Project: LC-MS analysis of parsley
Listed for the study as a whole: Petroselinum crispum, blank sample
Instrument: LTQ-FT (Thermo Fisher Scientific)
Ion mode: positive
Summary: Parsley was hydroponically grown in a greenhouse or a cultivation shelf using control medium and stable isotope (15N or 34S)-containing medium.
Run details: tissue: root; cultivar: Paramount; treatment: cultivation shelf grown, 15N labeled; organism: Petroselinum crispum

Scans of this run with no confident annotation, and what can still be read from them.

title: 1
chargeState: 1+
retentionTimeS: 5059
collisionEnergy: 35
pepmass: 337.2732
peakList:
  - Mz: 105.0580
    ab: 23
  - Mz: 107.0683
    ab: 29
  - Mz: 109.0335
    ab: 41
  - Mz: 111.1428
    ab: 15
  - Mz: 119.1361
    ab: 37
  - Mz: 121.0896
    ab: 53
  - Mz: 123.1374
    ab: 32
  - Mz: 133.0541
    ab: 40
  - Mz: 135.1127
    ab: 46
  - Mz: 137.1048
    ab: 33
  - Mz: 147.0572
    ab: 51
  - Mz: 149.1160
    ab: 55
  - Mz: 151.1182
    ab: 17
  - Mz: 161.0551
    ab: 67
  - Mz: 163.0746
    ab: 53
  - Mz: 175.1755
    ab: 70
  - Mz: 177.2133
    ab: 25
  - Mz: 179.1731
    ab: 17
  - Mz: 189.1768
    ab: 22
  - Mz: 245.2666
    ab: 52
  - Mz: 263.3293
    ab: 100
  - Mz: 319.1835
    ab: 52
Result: Ion formula probably C21H37O3+. A better scan would help confirm this. Much of the strong signal is not assigned to this ion.

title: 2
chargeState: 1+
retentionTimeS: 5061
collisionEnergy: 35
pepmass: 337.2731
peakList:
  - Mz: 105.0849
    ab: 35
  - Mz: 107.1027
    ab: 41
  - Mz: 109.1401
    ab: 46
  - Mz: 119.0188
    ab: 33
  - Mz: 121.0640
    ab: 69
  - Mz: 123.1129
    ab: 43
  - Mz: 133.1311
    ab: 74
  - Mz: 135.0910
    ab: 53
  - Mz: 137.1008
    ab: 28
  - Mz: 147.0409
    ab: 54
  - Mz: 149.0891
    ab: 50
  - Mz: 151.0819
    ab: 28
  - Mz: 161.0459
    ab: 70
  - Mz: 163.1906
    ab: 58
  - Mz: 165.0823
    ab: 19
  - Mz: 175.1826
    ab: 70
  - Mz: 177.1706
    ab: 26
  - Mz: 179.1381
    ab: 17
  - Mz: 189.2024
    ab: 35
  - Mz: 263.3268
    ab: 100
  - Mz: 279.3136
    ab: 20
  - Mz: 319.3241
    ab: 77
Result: Ion formula probably C21H37O3+. A better scan would help confirm this. Much of the strong signal is not assigned to this ion.

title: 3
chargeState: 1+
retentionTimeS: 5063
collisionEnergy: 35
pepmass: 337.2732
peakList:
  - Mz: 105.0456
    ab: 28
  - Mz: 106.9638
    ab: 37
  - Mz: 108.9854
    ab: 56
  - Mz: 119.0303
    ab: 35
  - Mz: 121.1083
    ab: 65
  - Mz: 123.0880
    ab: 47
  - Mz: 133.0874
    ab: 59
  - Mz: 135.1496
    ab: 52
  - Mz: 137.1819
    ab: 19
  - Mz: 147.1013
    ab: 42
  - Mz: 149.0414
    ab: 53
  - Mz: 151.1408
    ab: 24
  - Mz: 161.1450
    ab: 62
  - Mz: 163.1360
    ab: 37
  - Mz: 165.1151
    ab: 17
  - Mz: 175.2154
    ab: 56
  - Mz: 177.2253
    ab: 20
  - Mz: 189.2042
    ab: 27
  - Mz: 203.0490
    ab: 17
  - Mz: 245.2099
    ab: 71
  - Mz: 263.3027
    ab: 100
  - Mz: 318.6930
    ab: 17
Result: Ion formula probably C21H37O3+. A better scan would help confirm this. Much of the strong signal is not assigned to this ion.

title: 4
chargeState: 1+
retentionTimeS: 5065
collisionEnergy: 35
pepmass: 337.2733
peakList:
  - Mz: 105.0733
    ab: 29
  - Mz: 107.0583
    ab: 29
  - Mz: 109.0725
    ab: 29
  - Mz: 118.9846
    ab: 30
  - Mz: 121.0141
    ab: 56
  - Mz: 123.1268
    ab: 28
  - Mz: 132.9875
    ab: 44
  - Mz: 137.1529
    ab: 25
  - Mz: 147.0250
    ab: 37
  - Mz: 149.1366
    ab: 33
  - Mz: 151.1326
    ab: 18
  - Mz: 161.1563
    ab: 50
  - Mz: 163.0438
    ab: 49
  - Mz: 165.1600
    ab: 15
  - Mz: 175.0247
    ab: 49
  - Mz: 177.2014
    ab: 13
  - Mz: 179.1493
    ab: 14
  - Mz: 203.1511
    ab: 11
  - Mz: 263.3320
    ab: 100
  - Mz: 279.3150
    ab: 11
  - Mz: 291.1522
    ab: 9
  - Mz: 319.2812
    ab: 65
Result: Ion formula probably C21H37O3+. A better scan would help confirm this. Much of the strong signal is not assigned to this ion.

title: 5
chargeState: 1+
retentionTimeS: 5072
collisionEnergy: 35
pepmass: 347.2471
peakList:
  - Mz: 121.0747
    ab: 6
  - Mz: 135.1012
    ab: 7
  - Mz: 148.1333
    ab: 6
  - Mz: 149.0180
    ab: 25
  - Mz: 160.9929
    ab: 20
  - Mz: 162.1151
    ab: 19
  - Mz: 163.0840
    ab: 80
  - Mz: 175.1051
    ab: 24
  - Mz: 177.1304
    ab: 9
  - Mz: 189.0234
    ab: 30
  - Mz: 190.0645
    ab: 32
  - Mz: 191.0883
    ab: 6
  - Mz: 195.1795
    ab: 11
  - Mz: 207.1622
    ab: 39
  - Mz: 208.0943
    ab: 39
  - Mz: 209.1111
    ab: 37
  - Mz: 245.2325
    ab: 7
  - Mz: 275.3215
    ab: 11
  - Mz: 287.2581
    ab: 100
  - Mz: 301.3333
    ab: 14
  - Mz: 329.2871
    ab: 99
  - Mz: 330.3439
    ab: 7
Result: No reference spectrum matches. No formula scored well. By mass alone: 148.1333 C7H18NO2+, 135.1012 C6H15O3+.

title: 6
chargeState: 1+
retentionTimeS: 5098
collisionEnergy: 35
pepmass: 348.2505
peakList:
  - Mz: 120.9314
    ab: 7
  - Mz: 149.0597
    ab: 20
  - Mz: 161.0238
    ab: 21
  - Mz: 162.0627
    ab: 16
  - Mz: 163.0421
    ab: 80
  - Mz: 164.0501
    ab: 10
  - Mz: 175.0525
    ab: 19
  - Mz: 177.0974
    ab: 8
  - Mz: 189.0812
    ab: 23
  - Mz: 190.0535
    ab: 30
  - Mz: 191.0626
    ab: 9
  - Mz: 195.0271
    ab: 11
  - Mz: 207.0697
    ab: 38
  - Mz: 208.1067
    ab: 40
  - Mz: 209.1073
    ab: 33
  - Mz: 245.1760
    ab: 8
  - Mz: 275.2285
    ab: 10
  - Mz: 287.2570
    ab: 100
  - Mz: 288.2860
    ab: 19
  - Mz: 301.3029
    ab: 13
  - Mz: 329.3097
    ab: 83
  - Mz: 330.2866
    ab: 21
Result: Ion formula probably C19H35NNaO3+. Another ion of the same compound would help confirm this. Much of the strong signal is not assigned to this ion.

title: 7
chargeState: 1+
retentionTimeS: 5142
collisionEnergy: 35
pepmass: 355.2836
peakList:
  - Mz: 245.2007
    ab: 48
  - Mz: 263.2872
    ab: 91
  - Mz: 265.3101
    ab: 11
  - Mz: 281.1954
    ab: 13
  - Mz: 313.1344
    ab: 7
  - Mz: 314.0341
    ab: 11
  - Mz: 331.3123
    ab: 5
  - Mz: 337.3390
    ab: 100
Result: Ion formula probably C21H39O4+. Another ion of the same compound would help confirm this. Much of the strong signal is not assigned to this ion.

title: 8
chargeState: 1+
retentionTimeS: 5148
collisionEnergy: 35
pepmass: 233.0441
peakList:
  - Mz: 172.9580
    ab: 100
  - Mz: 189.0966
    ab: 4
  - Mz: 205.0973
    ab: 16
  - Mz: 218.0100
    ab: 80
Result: Likely inorganic or metal-containing ion. A better scan would help confirm this. (p = 0.78)

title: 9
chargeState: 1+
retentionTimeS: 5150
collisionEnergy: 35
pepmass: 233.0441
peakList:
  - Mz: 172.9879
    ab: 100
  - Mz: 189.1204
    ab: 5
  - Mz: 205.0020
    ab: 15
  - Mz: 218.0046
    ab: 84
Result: Likely inorganic or metal-containing ion. A better scan would help confirm this. (p = 0.78)

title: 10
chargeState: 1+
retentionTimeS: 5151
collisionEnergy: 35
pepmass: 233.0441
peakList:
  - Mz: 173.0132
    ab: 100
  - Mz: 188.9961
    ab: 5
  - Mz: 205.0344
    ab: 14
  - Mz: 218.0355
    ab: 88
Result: Likely inorganic or metal-containing ion. A better scan would help confirm this. (p = 0.78)

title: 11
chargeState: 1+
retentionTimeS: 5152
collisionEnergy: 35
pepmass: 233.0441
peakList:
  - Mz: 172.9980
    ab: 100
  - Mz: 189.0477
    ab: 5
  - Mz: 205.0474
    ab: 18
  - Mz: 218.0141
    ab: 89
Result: Likely inorganic or metal-containing ion. A better scan would help confirm this. (p = 0.78)

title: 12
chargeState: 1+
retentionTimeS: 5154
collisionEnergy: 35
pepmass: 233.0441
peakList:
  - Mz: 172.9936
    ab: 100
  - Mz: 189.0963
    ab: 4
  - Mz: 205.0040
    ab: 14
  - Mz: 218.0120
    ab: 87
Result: Likely inorganic or metal-containing ion. A better scan would help confirm this. (p = 0.78)

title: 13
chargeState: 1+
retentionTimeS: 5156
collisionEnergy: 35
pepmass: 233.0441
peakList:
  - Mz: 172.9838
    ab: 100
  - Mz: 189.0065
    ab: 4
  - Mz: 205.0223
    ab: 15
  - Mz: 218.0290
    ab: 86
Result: Likely inorganic or metal-containing ion. A better scan would help confirm this. (p = 0.78)

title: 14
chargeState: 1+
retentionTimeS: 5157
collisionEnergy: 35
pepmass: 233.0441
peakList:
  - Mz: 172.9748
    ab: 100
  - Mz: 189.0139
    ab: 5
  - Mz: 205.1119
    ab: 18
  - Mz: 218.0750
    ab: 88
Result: Likely inorganic or metal-containing ion. A better scan would help confirm this. (p = 0.78)

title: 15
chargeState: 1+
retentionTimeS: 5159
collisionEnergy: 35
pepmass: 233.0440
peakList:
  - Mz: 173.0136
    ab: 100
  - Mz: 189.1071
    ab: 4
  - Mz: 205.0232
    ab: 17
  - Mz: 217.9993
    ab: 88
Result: Likely inorganic or metal-containing ion. A better scan would help confirm this. (p = 0.78)

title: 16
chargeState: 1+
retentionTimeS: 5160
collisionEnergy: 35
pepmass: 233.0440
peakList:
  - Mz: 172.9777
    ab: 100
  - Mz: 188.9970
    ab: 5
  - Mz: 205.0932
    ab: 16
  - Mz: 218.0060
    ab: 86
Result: Likely inorganic or metal-containing ion. A better scan would help confirm this. (p = 0.78)

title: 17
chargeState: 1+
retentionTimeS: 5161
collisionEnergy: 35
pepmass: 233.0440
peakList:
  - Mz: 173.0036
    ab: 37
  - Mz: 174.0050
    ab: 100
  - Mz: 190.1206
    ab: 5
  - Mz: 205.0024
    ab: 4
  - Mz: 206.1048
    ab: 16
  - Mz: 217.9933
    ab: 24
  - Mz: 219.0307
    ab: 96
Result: Likely inorganic or metal-containing ion. A better scan would help confirm this. (p = 0.78)

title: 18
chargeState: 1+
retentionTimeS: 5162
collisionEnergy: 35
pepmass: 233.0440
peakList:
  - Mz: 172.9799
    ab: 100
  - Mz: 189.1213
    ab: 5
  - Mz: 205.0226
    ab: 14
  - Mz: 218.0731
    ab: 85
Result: Likely inorganic or metal-containing ion. A better scan would help confirm this. (p = 0.78)

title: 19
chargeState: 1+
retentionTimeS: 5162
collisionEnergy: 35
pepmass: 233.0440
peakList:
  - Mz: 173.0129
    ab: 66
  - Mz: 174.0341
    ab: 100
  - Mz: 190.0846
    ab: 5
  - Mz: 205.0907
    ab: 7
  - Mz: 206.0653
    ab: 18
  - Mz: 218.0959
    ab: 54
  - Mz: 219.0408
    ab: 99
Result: Likely inorganic or metal-containing ion. A better scan would help confirm this. (p = 0.78)

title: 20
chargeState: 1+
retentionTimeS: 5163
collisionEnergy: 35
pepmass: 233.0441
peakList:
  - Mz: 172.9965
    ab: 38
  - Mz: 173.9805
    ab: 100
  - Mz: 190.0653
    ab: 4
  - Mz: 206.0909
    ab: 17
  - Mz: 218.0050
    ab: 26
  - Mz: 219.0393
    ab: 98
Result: Likely inorganic or metal-containing ion. A better scan would help confirm this. (p = 0.78)

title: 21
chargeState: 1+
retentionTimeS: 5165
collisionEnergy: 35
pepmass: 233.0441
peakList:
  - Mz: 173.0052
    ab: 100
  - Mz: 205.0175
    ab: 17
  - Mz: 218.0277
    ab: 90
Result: Likely inorganic or metal-containing ion. A better scan would help confirm this. (p = 0.78)

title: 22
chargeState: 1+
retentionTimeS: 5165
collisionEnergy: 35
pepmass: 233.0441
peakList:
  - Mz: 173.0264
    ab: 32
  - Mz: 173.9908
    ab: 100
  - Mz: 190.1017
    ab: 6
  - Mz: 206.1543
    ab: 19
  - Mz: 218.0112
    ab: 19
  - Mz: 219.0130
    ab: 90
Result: Likely inorganic or metal-containing ion. A better scan would help confirm this. (p = 0.78)
